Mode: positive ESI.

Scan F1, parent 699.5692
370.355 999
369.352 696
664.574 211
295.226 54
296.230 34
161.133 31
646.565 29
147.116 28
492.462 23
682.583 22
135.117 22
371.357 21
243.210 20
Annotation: Ion formula probably C46H76NaO3+. Another ion of the same compound would help confirm this. Observed at 519 s.

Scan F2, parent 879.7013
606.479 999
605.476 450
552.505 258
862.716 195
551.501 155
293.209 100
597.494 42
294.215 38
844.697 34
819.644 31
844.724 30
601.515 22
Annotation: Ion formula probably C54H96NaO7+. Another ion of the same compound would help confirm this. Observed at 538 s.

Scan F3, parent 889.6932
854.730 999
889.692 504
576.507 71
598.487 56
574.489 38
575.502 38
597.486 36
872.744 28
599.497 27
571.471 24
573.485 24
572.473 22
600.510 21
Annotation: Ion formula probably C55H94NaO7+. Another ion of the same compound would help confirm this. Much of the strong signal is not assigned to this ion. Observed at 538 s.

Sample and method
Organism: Rattus norvegicus
Study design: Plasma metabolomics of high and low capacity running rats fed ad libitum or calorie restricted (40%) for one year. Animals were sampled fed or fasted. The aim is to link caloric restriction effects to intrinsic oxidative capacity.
This injection: feeding state: Fast; material: plasma; method: reversed phase LC-QTOF; time: 52 weeks of diet; treatment: ad libitum feeding; genotype: high capacity runner
Title: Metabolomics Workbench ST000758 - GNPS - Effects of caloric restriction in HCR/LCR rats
